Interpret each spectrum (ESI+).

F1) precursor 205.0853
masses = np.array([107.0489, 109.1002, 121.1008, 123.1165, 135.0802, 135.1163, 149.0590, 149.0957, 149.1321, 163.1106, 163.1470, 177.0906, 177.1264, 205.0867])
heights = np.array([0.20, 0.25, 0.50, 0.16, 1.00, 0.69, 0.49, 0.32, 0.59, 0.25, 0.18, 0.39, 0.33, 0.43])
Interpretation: Low-mass fragments fit 149.0957 C10H13O+, 135.0802 C9H11O+, 107.0489 C7H7O+. Observed at 22.1 min.

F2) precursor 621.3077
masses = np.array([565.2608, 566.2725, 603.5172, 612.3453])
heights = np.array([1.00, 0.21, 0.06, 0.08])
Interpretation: Not annotated. Observed at 24.3 min.

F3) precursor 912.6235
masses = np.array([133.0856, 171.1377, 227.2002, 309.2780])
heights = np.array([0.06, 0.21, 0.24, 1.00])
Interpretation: Low-mass fragments fit 171.1377 C10H19O2+, 133.0856 C6H13O3+. Observed at 22.5 min.

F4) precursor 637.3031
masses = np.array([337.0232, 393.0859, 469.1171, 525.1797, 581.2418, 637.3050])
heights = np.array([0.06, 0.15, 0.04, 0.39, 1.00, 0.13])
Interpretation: No confident match or formula. Observed at 23.3 min.

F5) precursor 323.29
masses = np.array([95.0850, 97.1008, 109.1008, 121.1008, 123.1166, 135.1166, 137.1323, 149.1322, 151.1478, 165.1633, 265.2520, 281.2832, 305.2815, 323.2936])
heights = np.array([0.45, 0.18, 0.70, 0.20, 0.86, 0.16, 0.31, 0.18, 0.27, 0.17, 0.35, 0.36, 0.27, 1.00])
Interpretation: Low-mass fragments fit 123.1166 C9H15+, 121.1008 C9H13+, 109.1008 C8H13+, 97.1008 C7H13+, 95.0850 C7H11+. Observed at 21.6 min.

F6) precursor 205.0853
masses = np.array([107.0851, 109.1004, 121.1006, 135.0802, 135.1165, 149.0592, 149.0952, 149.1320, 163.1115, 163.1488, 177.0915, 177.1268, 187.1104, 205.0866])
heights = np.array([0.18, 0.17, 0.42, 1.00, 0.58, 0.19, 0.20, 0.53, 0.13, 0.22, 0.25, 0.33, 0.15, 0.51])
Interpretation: Low-mass fragments fit 135.0802 C9H11O+, 107.0851 C8H11+. Observed at 24.2 min.

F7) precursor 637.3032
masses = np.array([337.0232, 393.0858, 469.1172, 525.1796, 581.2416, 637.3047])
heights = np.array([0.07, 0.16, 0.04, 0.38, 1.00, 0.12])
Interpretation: Unknown. Observed at 22.2 min.

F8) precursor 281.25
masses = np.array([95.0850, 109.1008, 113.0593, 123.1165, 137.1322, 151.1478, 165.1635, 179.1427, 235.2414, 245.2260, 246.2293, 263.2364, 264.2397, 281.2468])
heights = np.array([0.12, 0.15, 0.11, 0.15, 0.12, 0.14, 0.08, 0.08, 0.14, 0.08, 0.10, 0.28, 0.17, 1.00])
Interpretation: Unknown. Observed at 21.8 min.

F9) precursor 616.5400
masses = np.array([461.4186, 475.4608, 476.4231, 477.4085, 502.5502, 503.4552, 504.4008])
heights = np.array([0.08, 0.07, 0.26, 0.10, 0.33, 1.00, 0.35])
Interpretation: Reads as inorganic or metal-containing ion. This scan alone may not settle the call. Observed at 22.0 min.

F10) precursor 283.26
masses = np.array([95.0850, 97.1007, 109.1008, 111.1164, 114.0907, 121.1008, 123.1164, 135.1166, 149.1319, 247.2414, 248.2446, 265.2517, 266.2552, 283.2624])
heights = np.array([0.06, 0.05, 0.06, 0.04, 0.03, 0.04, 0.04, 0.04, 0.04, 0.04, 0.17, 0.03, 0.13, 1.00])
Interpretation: No confident match or formula. Observed at 21.6 min.

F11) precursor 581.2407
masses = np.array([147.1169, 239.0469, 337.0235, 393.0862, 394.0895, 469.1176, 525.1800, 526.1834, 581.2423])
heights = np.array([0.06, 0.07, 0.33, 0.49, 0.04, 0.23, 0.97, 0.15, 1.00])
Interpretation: Low-mass fragments fit 147.1169 C11H15+. Observed at 21.5 min.

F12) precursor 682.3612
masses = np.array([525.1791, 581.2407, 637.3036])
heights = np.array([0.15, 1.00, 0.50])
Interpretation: Unknown. Observed at 22.0 min.

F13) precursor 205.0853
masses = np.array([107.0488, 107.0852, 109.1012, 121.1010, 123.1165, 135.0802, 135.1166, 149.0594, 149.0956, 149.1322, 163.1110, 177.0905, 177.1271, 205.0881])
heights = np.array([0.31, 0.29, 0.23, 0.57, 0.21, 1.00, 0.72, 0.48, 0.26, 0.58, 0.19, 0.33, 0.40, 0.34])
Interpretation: Low-mass fragments fit 149.0956 C10H13O+, 135.0802 C9H11O+, 121.1010 C9H13+, 109.1012 C8H13+, 107.0852 C8H11+. Observed at 23.2 min.

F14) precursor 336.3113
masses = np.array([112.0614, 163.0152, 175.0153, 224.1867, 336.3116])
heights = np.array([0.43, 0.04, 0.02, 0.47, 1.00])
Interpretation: Not annotated. Observed at 23.8 min.

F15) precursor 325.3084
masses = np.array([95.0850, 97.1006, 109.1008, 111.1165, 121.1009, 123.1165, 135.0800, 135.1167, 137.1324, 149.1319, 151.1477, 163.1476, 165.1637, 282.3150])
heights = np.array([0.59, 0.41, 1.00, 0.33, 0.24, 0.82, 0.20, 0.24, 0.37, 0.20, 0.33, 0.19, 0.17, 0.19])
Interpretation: Low-mass fragments fit 165.1637 C12H21+, 151.1477 C11H19+, 137.1324 C10H17+, 123.1165 C9H15+, 121.1009 C9H13+, 111.1165 C8H15+, 109.1008 C8H13+, 97.1006 C7H13+, 95.0850 C7H11+. Observed at 22.0 min.

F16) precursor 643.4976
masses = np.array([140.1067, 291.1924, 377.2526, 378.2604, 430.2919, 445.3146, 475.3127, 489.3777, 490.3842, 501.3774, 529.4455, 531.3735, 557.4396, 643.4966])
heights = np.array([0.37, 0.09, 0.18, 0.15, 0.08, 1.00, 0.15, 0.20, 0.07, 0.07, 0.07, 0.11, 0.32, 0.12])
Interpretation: Low-mass fragments fit 140.1067 C8H14NO+. Observed at 23.4 min.

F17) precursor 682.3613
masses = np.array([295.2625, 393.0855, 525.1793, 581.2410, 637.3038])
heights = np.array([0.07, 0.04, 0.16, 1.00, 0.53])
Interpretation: Not annotated. Observed at 23.0 min.

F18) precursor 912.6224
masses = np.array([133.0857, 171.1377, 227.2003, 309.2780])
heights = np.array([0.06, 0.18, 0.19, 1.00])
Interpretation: Low-mass fragments fit 171.1377 C10H19O2+, 133.0857 C6H13O3+. Observed at 23.6 min.

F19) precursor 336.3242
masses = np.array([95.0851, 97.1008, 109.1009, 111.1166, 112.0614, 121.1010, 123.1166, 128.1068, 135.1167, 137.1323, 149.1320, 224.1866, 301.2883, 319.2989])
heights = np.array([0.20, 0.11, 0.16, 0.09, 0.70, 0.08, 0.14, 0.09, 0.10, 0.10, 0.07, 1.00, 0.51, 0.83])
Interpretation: Low-mass fragments fit 149.1320 C11H17+, 137.1323 C10H17+, 135.1167 C10H15+, 128.1068 C7H14NO+, 123.1166 C9H15+, 121.1010 C9H13+, 111.1166 C8H15+, 109.1009 C8H13+, 97.1008 C7H13+, 95.0851 C7H11+. Observed at 21.3 min.

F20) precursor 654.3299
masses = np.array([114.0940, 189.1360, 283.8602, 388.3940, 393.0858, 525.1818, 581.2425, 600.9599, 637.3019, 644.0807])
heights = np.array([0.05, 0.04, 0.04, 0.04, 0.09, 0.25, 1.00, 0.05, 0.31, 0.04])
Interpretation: Unassigned. Observed at 23.7 min.

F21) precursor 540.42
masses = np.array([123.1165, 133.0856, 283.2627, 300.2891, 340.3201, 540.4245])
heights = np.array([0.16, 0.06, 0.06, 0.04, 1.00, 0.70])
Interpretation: Low-mass fragments fit 133.0856 C6H13O3+, 123.1165 C9H15+. Observed at 22.6 min.

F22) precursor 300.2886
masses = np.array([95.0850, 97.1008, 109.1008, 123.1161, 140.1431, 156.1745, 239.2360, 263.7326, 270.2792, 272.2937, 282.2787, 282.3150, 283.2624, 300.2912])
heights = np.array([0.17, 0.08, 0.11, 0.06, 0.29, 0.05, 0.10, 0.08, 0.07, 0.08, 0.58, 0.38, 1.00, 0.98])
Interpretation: Low-mass fragments fit 140.1431 C9H18N+, 97.1008 C7H13+, 95.0850 C7H11+. Observed at 21.2 min.

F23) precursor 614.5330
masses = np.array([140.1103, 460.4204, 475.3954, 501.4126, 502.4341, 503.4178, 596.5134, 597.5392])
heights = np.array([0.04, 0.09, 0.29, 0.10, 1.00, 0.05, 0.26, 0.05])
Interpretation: Unassigned. Observed at 23.2 min.

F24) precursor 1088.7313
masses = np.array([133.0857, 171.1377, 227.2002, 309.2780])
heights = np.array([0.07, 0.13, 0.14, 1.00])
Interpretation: Low-mass fragments fit 171.1377 C10H19O2+, 133.0857 C6H13O3+. Observed at 22.7 min.

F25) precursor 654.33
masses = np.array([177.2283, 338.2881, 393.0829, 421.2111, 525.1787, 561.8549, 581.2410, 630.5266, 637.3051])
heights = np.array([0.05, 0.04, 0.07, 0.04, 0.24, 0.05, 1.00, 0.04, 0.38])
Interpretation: Not annotated. Observed at 22.6 min.

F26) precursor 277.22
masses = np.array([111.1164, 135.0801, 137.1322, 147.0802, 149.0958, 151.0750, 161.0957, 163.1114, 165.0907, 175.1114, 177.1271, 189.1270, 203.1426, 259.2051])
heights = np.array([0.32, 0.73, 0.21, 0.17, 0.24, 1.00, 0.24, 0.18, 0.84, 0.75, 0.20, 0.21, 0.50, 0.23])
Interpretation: Unassigned. Observed at 21.3 min.

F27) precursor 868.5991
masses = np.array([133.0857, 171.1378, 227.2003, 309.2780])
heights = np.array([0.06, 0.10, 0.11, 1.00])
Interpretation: Low-mass fragments fit 171.1378 C10H19O2+, 133.0857 C6H13O3+. Observed at 23.7 min.

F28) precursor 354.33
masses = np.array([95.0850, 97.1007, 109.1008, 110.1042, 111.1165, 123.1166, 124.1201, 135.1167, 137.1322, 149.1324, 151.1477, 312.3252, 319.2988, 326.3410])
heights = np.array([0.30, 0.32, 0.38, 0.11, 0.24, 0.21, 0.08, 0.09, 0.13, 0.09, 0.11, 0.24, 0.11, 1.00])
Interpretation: Low-mass fragments fit 151.1477 C11H19+, 149.1324 C11H17+, 137.1322 C10H17+, 135.1167 C10H15+, 123.1166 C9H15+, 111.1165 C8H15+, 109.1008 C8H13+, 97.1007 C7H13+, 95.0850 C7H11+. Observed at 22.6 min.

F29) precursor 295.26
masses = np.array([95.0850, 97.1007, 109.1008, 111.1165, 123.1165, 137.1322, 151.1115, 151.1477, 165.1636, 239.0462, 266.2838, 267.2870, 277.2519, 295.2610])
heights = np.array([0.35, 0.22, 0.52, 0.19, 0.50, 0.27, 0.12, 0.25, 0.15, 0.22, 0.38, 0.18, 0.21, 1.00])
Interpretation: Low-mass fragments fit 95.0850 C7H11+. Observed at 22.4 min.

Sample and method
Organism: Homo sapiens
Mass spectrometer: LTQ Orbitrap Velos
Preparation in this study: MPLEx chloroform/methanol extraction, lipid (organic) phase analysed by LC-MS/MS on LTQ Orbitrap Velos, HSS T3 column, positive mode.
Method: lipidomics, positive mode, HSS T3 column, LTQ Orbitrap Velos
Time: 24 h
Material: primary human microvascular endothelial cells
Extract: MPLEx chloroform phase (lipids)
Treatment: mock infection
Project: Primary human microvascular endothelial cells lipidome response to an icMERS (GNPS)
